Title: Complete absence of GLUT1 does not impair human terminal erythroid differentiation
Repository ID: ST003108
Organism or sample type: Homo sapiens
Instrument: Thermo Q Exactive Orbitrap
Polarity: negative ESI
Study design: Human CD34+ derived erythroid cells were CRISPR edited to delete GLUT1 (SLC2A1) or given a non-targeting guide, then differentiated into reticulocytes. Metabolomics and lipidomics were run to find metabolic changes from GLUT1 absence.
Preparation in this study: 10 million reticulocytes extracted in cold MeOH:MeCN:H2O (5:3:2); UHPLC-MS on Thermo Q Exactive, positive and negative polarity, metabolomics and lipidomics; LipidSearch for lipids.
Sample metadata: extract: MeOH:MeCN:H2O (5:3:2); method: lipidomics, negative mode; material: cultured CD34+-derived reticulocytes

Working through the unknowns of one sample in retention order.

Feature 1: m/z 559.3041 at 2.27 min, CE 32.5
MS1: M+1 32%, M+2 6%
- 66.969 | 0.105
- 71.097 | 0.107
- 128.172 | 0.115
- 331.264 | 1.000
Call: Tentative composition C28H48O9P-.

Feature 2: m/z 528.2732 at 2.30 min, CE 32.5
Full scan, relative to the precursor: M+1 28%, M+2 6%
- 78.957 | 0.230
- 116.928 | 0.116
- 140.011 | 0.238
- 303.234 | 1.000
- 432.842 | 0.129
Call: Tentative composition C26H43NO8P-. A better scan would help confirm this.

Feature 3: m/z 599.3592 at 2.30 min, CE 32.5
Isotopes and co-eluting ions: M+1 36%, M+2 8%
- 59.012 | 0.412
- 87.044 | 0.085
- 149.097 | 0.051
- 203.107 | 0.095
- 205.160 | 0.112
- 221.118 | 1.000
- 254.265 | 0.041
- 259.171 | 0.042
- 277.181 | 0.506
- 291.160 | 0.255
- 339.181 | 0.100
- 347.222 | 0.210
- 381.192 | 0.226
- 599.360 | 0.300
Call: Main product ions: 347.222 C21H31O4-, 339.181 C18H27O6-, 291.160 C17H23O4-, 277.181 C17H25O3-, 221.118 C13H17O3-, 205.160 C14H21O-. Ion C35H51O8-, likely [M-H]- of C35H52O8; structure open. Likely class: Benzene and substituted derivatives. Estimated probability 0.85.
Possible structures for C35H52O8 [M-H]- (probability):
  CC(C)(C)c1cc(CCC(=O)OCC(CO)(CO)COC(=O)CCc2cc(C(C)(C)C)c(O)c(C(C)(C)C)c2)ccc1O (in silico) 16%
  something else 84%

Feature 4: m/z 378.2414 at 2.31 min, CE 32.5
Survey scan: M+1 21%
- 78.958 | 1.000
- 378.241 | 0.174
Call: The ion is C18H37NO5P-. Some main peaks are unassigned, so the spectrum may be mixed.

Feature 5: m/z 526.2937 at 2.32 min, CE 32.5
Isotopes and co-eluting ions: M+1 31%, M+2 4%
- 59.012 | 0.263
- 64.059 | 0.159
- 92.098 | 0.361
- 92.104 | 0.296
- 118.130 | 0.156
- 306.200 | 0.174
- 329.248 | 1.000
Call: Tentatively the lipid LPE 22:5 (C27H46NO7P, [M-H]-).

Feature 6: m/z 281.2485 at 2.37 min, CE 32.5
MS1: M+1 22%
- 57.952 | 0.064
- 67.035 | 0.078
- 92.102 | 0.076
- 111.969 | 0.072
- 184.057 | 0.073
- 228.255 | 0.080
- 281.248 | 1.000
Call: Tentative composition C18H33O2-.

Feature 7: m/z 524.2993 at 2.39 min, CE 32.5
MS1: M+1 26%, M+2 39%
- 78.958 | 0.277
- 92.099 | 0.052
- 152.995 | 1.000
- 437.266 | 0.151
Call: Likely the lipid LPS 18:0 (C24H48NO9P, [M-H]-). Estimated probability 0.86.

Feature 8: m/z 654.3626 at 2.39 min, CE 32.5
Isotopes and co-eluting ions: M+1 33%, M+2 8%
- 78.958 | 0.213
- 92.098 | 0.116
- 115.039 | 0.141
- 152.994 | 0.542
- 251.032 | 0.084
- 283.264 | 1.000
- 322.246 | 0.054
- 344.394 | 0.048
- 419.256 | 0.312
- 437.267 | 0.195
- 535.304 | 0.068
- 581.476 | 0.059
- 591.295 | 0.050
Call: Assigned ions: 419.256 C21H40O6P-, 152.994 C3H6O5P-, 115.039 C5H7O3-. Tentative composition C30H57NO12P-.

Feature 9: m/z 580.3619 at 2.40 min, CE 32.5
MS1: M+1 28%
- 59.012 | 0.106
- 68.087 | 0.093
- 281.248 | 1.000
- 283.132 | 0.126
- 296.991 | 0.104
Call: Tentative composition C28H55NO9P-. Estimated probability 0.55.

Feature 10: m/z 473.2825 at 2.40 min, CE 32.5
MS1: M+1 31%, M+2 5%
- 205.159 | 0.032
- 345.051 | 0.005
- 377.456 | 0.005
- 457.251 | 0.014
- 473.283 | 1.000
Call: Tentative composition C28H42O4P-. Likely class: Organic phosphoric acids and derivatives. Estimated probability 0.72.
Possible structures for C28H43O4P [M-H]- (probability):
  CC(C)(C)CC(C)(C)c1ccc(OP(=O)(O)Oc2ccc(C(C)(C)CC(C)(C)C)cc2)cc1 33%
  bis(4-octylphenyl) hydrogen phosphate, CCCCCCCCc1ccc(OP(=O)(O)Oc2ccc(CCCCCCCC)cc2)cc1 7%
  bis(2,4-ditert-butylphenyl) hydrogen phosphate, CC(C)(C)c1ccc(OP(=O)(O)Oc2ccc(C(C)(C)C)cc2C(C)(C)C)c(C(C)(C)C)c1 5%
  bis(2,3-dibutylphenyl) hydrogen phosphate, CCCCc1cccc(OP(=O)(O)Oc2cccc(CCCC)c2CCCC)c1CCCC 4%
  bis(2,6-dibutylphenyl) hydrogen phosphate, CCCCc1cccc(CCCC)c1OP(=O)(O)Oc1c(CCCC)cccc1CCCC 3%
  something else 48%

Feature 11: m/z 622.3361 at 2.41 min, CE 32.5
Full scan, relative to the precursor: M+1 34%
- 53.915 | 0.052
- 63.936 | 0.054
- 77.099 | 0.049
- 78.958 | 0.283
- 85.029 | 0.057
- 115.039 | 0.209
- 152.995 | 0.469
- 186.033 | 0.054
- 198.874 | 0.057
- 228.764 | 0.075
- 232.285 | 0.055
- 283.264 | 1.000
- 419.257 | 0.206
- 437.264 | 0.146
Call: The ion is C29H53NO11P-.

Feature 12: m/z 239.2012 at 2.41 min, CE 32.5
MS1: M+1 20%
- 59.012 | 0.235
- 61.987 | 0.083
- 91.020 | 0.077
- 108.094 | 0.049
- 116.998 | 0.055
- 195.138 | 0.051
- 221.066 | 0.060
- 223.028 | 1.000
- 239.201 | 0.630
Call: Ion C15H27O2-, likely [M-H]- of C15H28O2; structure open. Some main peaks are unassigned, so the spectrum may be mixed.

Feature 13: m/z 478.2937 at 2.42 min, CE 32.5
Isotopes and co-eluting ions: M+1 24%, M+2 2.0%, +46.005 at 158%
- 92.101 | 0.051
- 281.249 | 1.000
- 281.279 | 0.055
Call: Tentatively the lipid LPE 18:1 (C23H46NO7P, [M-H]-). A better scan would help confirm this. Estimated probability 0.52.

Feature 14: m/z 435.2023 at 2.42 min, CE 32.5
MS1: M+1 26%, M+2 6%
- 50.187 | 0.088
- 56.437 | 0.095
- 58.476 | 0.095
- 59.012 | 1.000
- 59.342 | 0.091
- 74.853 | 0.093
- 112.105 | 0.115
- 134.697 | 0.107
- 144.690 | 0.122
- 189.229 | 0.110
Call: Ion C23H31O8-, likely [M-H]- of C23H32O8; structure open.

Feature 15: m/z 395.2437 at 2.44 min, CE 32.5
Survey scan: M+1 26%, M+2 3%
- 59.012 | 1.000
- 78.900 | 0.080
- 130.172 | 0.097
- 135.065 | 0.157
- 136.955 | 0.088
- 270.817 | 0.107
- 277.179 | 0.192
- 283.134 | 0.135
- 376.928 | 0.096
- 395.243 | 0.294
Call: Tentative composition C22H35O6-. A better scan would help confirm this. Some main peaks are unassigned, so the spectrum may be mixed.
